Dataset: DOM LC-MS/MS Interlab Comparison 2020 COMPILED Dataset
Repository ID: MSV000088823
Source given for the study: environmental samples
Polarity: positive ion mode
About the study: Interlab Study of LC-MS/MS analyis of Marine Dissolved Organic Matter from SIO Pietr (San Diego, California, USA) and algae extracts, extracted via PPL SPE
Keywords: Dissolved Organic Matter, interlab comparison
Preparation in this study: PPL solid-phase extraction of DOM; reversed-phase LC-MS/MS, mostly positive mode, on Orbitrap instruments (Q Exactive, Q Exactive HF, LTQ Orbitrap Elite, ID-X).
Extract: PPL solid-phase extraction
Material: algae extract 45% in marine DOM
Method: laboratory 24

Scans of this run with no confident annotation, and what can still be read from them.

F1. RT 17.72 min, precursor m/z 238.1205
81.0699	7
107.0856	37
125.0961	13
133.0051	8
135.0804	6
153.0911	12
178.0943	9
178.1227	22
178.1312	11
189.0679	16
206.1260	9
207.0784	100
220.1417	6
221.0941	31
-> Best ion formula, uncertain: C10H21ClNO3+. This ion alone may not settle the call. Estimated probability 0.74.
Peaks:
  81.0699 C6H9+
  107.0856 C8H11+
  125.0961 C8H13O+
  189.0679 C9H14ClO2+ (CH7NO lost)
  207.0784 C9H16ClO3+ (CH5N lost)
  221.0941 C10H18ClO3+ (NH3 lost)

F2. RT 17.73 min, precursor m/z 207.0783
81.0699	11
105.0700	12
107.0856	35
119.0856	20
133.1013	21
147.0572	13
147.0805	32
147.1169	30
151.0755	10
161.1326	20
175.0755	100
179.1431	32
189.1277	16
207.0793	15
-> Best ion formula, uncertain: C9H16ClO3+. May be an in-source fragment. Some main peaks are unassigned, so the spectrum may be mixed.

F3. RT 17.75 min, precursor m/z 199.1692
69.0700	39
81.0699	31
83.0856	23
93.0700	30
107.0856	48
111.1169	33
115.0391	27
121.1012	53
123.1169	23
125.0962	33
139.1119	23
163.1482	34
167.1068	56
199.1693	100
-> Likely formula C12H22O2 ([M+H]+, ion C12H23O2+). Estimated probability 0.94.
Peaks:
  69.0700 C5H9+
  81.0699 C6H9+
  83.0856 C6H11+
  93.0700 C7H9+
  107.0856 C8H11+ (C4H12O2 lost)
  111.1169 C8H15+ (C4H8O2 lost)
  121.1012 C9H13+ (C3H10O2 lost)
  123.1169 C9H15+ (C3H8O2 lost)
  125.0962 C8H13O+ (C4H10O lost)
  139.1119 C9H15O+ (C3H8O lost)
  163.1482 C12H19+ (2 H2O lost)
  199.1693 C12H23O2+ (precursor)

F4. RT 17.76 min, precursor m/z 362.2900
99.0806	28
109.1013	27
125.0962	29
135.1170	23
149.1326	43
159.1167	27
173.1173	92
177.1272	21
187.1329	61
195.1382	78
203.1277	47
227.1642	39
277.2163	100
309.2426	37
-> Likely formula C19H36O5 ([M+NH4]+, ion C19H40NO5+). Estimated probability 0.95.
Peaks:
  99.0806 C6H11O+
  109.1013 C8H13+
  125.0962 C8H13O+
  135.1170 C10H15+
  149.1326 C11H17+
  159.1167 C12H15+
  173.1173 C9H17O3+
  177.1272 C12H17O+
  187.1329 C10H19O3+
  195.1382 C12H19O2+
  203.1277 C10H19O4+
  277.2163 C18H29O2+ (CH11NO3 lost)
  309.2426 C19H33O3+ (2 H2O + NH3 lost)

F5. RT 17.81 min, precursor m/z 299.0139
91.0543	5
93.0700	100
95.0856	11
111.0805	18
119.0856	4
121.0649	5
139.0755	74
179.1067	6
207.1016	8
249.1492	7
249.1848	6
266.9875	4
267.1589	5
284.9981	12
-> Formula candidates: C10H12BrN4O2+, score 0.75. The first would be C10H11BrN4O2 as [M+H]+. Under C10H12BrN4O2+: assigned ions: 284.9981 C9H10BrN4O2+, 266.9875 C9H8BrN4O+, 139.0755 C8H11O2+, 121.0649 C8H9O+, 111.0805 C7H11O+, 95.0856 C7H11+, 93.0700 C7H9+, 91.0543 C7H7+.

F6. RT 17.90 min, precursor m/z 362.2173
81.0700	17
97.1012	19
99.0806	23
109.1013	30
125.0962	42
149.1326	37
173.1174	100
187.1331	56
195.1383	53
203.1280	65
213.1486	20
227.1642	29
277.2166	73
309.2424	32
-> Best ion formula, uncertain: C17H32NO7+. The call may need more than this one scan. Estimated probability 0.68.
Peaks:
  81.0700 C6H9+
  97.1012 C7H13+
  99.0806 C6H11O+
  109.1013 C8H13+
  125.0962 C8H13O+
  149.1326 C11H17+
  173.1174 C9H17O3+
  187.1331 C10H19O3+
  195.1383 C12H19O2+
  203.1280 C10H19O4+
  213.1486 C12H21O3+
  227.1642 C13H23O3+

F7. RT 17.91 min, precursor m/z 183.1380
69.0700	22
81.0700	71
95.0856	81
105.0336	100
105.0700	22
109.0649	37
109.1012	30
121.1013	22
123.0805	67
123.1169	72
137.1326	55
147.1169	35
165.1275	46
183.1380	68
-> Likely formula C11H18O2 ([M+H]+, ion C11H19O2+). Estimated probability 0.81.
Peaks:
  69.0700 C5H9+
  81.0700 C6H9+
  95.0856 C7H11+ (C4H8O2 lost)
  105.0700 C8H9+ (C3H10O2 lost)
  109.0649 C7H9O+ (C4H10O lost)
  109.1012 C8H13+ (C3H6O2 lost)
  121.1013 C9H13+ (C2H6O2 lost)
  123.0805 C8H11O+ (C3H8O lost)
  123.1169 C9H15+ (C2H4O2 lost)
  137.1326 C10H17+ (CH2O2 lost)
  147.1169 C11H15+ (2 H2O lost)
  165.1275 C11H17O+ (H2O lost)
  183.1380 C11H19O2+ (precursor)

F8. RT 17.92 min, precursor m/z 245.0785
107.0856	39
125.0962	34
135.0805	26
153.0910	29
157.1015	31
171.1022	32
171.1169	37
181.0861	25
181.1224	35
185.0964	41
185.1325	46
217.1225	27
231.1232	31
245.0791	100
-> Best ion formula, uncertain: C12H14NaO4+. This scan alone may not settle the call.

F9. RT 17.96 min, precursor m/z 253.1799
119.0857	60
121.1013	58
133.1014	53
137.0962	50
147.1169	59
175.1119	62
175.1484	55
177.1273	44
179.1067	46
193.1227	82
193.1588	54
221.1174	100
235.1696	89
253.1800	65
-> Likely formula C15H24O3 ([M+H]+, ion C15H25O3+). Estimated probability 0.90.
Peaks:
  119.0857 C9H11+
  121.1013 C9H13+
  133.1014 C10H13+
  137.0962 C9H13O+
  147.1169 C11H15+
  175.1119 C12H15O+ (C3H10O2 lost)
  175.1484 C13H19+ (C2H6O3 lost)
  177.1273 C12H17O+ (C3H8O2 lost)
  179.1067 C11H15O2+ (C4H10O lost)
  193.1227 C12H17O2+ (C3H8O lost)
  193.1588 C13H21O+ (C2H4O2 lost)
  235.1696 C15H23O2+ (H2O lost)
  253.1800 C15H25O3+ (precursor)

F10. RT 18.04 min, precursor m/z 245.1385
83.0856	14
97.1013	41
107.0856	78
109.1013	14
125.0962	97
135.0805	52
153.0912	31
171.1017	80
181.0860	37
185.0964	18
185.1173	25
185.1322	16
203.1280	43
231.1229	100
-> Likely formula C12H20O5 ([M+H]+, ion C12H21O5+). Estimated probability 0.75.
Peaks:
  83.0856 C6H11+
  97.1013 C7H13+
  107.0856 C8H11+
  109.1013 C8H13+
  125.0962 C8H13O+
  135.0805 C9H11O+
  153.0912 C9H13O2+ (C3H8O3 lost)
  171.1017 C9H15O3+ (C3H6O2 lost)
  181.0860 C10H13O3+ (C2H8O2 lost)
  185.1173 C10H17O3+ (C2H4O2 lost)
  203.1280 C10H19O4+ (C2H2O lost)
  231.1229 C11H19O5+ (CH2 lost)

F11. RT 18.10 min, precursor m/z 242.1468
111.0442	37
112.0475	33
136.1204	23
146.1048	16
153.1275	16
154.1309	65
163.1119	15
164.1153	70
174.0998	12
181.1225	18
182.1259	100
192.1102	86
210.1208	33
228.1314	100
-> The ion is C13H21O4+. The selected precursor is its M+1 isotope peak.

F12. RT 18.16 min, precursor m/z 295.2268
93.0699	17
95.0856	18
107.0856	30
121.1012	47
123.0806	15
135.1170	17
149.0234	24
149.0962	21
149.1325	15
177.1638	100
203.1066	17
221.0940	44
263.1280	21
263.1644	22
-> Likely formula C18H30O3 ([M+H]+, ion C18H31O3+). Estimated probability 0.80.
Peaks:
  93.0699 C7H9+
  95.0856 C7H11+
  107.0856 C8H11+
  121.1012 C9H13+
  123.0806 C8H11O+
  135.1170 C10H15+
  149.0962 C10H13O+
  149.1325 C11H17+
  177.1638 C13H21+

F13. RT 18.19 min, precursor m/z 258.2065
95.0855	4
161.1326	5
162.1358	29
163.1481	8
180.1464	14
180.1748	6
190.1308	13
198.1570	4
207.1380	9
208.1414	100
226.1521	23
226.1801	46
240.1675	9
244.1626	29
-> The ion is C14H28NO3+. This ion alone may not settle the call. Some main peaks are unassigned, so the spectrum may be mixed.

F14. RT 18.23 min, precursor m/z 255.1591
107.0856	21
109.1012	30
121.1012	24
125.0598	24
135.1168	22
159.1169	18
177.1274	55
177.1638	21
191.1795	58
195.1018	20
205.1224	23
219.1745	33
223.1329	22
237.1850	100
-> Likely formula C14H22O4 ([M+H]+, ion C14H23O4+). Estimated probability 0.72.
Peaks:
  107.0856 C8H11+
  109.1012 C8H13+
  121.1012 C9H13+
  125.0598 C7H9O2+
  135.1168 C10H15+
  159.1169 C12H15+ (C2H8O4 lost)
  177.1274 C12H17O+ (C2H6O3 lost)
  177.1638 C13H21+ (CH2O4 lost)
  195.1018 C11H15O3+ (C3H8O lost)
  205.1224 C13H17O2+ (CH6O2 lost)
  223.1329 C13H19O3+ (CH4O lost)

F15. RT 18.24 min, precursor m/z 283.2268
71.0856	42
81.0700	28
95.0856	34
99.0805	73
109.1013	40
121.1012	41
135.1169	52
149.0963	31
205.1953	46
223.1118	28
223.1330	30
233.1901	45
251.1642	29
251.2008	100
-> Likely formula C17H30O3 ([M+H]+, ion C17H31O3+). Estimated probability 0.88.
Peaks:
  71.0856 C5H11+
  81.0700 C6H9+
  95.0856 C7H11+
  99.0805 C6H11O+
  109.1013 C8H13+
  121.1012 C9H13+
  135.1169 C10H15+
  149.0963 C10H13O+
  205.1953 C15H25+ (C2H6O3 lost)
  233.1901 C16H25O+ (CH6O2 lost)
  251.2008 C16H27O2+ (CH4O lost)

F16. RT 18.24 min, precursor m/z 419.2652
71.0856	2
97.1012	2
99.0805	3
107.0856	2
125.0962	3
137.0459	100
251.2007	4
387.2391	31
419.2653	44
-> Likely formula C22H34N4O4 ([M+H]+, ion C22H35N4O4+). Estimated probability 0.86.
Peaks:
  137.0459 C5H5N4O+
  387.2391 C21H31N4O3+ (CH4O lost)
  419.2653 C22H35N4O4+ (precursor)

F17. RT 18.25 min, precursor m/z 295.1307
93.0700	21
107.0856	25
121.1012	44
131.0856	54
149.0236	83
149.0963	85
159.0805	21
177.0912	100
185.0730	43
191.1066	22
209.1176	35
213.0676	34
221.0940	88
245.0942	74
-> Reads as calcium adduct ion (CaC10H25NO6+). Estimated probability 0.50.

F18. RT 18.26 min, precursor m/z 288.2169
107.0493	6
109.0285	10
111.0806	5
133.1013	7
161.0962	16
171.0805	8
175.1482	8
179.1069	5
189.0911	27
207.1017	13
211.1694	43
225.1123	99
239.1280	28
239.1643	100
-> Likely formula C15H26O4 ([M+NH4]+, ion C15H30NO4+). Some main peaks are unassigned, so the spectrum may be mixed.

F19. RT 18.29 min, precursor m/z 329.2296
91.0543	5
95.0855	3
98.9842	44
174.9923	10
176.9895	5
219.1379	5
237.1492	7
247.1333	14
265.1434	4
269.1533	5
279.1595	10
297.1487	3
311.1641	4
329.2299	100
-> Best ion formula, uncertain: C16H34NaO5+. This ion alone may not settle the call.

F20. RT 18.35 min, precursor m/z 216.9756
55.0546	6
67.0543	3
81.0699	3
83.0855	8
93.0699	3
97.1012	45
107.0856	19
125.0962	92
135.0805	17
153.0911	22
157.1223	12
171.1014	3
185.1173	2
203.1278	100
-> No annotation.

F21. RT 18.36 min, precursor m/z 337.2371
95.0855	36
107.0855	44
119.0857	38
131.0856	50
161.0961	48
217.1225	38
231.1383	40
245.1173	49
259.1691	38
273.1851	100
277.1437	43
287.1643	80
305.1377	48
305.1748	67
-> Likely formula C20H32O4 ([M+H]+, ion C20H33O4+). Estimated probability 0.78.
Peaks:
  95.0855 C7H11+
  107.0855 C8H11+
  119.0857 C9H11+
  131.0856 C10H11+
  161.0961 C11H13O+
  259.1691 C17H23O2+ (C3H10O2 lost)
  273.1851 C18H25O2+ (C2H8O2 lost)

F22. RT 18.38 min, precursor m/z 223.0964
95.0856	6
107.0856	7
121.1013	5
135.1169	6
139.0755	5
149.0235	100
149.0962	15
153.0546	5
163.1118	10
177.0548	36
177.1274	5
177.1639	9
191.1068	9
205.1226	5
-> [M+H]+ of C12H14O4; a weak lead is Diethyl phthalate, CCOC(=O)c1ccccc1C(=O)OCC or something close to it. Estimated probability 0.59.
Peaks:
  95.0856 C7H11+
  107.0856 C8H11+
  121.1013 C9H13+
  135.1169 C10H15+ (C2O4 lost)
  139.0755 C8H11O2+ (C4H4O2 lost)
  149.0235 C8H5O3+ (C4H10O lost)
  149.0962 C10H13O+ (C2H2O3 lost)
  153.0546 C8H9O3+ (C4H6O lost)
  177.0548 C10H9O3+ (C2H6O lost)
Candidates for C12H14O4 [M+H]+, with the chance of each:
  Diethyl phthalate, CCOC(=O)c1ccccc1C(=O)OCC: 0.23
  something else: 0.77

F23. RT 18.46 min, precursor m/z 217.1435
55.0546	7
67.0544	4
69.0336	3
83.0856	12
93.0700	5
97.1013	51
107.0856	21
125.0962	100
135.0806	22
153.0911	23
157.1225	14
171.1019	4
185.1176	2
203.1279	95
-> [M+H]+ of C11H20O4; a weak lead is Dimethyl azelate, COC(=O)CCCCCCCC(=O)OC or something close to it. Estimated probability 0.52.
Peaks:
  55.0546 C4H7+
  67.0544 C5H7+
  83.0856 C6H11+
  93.0700 C7H9+
  97.1013 C7H13+
  107.0856 C8H11+
  125.0962 C8H13O+ (C3H8O3 lost)
  135.0806 C9H11O+ (C2H10O3 lost)
  153.0911 C9H13O2+ (C2H8O2 lost)
  157.1225 C9H17O2+ (C2H4O2 lost)
  171.1019 C9H15O3+ (C2H6O lost)
  203.1279 C10H19O4+ (CH2 lost)
Candidates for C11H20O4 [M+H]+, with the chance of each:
  Dimethyl azelate, COC(=O)CCCCCCCC(=O)OC: 0.41
  10-Methoxy-10-oxodecanoic acid, COC(=O)CCCCCCCCC(=O)O: 0.04
  something else: 0.55

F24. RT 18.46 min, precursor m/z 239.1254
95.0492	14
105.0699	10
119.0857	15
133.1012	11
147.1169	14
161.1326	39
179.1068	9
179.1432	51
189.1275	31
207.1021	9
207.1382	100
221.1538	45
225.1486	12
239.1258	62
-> Best ion formula, uncertain: C11H20NaO4+. Some main peaks are unassigned, so the spectrum may be mixed.

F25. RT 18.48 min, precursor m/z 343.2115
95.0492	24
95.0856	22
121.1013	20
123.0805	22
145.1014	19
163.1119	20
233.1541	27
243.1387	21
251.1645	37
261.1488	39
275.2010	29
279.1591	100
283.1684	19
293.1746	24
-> Likely formula C18H30O6 ([M+H]+, ion C18H31O6+). Estimated probability 0.88.
Peaks:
  95.0492 C6H7O+
  95.0856 C7H11+
  121.1013 C9H13+
  123.0805 C8H11O+
  145.1014 C11H13+
  163.1119 C11H15O+
  233.1541 C15H21O2+
  243.1387 C16H19O2+
  251.1645 C15H23O3+ (C3H8O3 lost)
  261.1488 C16H21O3+ (C2H10O3 lost)
  279.1591 C16H23O4+ (C2H8O2 lost)
  293.1746 C17H25O4+ (CH6O2 lost)

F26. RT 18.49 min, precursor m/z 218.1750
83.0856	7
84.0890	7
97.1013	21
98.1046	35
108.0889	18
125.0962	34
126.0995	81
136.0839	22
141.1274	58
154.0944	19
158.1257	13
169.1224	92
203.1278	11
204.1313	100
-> Likely formula C11H20O3 ([M+NH4]+, ion C11H24NO3+). Some main peaks are unassigned, so the spectrum may be mixed.

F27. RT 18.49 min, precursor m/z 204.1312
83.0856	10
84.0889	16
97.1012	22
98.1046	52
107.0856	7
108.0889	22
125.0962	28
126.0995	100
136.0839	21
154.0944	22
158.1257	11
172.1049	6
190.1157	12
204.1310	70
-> The ion is C10H19O4+. The selected precursor is its M+1 isotope peak.

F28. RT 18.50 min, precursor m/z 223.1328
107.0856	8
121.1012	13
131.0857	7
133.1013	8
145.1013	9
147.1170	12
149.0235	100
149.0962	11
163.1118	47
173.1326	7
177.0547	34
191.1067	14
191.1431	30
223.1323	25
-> Likely formula C13H18O3 ([M+H]+, ion C13H19O3+).

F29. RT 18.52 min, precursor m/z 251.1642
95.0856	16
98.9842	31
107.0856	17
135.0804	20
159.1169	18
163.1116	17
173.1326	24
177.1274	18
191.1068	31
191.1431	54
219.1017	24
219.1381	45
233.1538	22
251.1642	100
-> Likely formula C15H22O3 ([M+H]+, ion C15H23O3+). Estimated probability 0.88.
Peaks:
  95.0856 C7H11+
  107.0856 C8H11+
  135.0804 C9H11O+
  159.1169 C12H15+ (C3H8O3 lost)
  163.1116 C11H15O+ (C4H8O2 lost)
  173.1326 C13H17+ (C2H6O3 lost)
  177.1274 C12H17O+ (C3H6O2 lost)
  191.1068 C12H15O2+ (C3H8O lost)
  191.1431 C13H19O+ (C2H4O2 lost)
  219.1381 C14H19O2+ (CH4O lost)
  233.1538 C15H21O2+ (H2O lost)
  251.1642 C15H23O3+ (precursor)
